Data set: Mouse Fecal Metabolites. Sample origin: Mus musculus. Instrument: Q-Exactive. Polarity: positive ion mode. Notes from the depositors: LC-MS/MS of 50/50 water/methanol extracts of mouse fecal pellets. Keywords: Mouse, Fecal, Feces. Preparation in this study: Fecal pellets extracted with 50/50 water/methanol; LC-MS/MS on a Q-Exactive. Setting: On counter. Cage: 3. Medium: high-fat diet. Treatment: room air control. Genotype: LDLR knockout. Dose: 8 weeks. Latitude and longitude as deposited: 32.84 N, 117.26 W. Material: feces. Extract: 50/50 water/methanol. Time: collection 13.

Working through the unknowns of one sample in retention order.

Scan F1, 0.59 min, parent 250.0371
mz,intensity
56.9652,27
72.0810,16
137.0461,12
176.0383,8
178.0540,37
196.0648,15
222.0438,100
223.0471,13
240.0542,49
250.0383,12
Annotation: Likely calcium adduct ion: CaC10H12NO4+.

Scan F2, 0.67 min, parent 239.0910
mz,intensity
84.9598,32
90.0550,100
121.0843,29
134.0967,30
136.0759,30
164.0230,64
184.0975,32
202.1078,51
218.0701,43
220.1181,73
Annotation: Fragments with one fitting formula: 134.0967 C9H12N+, 90.0550 C3H8NO2+. No confident formula. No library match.

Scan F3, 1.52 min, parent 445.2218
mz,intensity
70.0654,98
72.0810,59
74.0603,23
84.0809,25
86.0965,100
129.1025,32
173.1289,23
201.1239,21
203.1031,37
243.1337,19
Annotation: Fragments with one fitting formula: 86.0965 C5H12N+, 84.0809 C5H10N+, 74.0603 C3H8NO+, 72.0810 C4H10N+, 70.0654 C4H8N+. Commonly read as 86.0965 (leucine or isoleucine immonium), 84.0809 (lysine or pipecolate immonium), 70.0654 (proline immonium), though other structures fit. No confident formula. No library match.

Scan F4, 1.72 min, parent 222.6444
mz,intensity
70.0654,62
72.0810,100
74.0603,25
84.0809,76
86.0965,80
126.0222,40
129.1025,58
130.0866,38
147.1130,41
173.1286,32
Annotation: No confident formula. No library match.

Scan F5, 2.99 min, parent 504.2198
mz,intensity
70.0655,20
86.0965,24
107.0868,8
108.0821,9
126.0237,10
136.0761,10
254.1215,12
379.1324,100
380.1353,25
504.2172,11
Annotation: Fragments with one fitting formula: 86.0965 C5H12N+, 70.0655 C4H8N+. Commonly read as 86.0965 (leucine or isoleucine immonium), 70.0655 (proline immonium), though other structures fit. No confident formula. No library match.

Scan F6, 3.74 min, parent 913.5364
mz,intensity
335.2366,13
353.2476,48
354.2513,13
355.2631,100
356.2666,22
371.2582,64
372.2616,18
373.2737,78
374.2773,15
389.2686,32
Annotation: No confident formula. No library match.

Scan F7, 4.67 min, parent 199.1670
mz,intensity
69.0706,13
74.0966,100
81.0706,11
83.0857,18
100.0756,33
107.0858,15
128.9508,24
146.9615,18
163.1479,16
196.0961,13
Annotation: No confident formula. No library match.

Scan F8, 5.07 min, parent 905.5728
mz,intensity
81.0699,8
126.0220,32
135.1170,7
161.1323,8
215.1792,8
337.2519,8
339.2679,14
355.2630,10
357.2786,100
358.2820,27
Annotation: Fragments with one fitting formula: 161.1323 C12H17+, 135.1170 C10H15+, 81.0699 C6H9+. No confident formula. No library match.

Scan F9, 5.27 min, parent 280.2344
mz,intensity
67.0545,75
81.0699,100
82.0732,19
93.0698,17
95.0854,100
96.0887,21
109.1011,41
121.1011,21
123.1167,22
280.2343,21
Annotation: The ion is C18H31O2+. Class: Fatty Acyls. The selected precursor is its M+1 isotope peak.
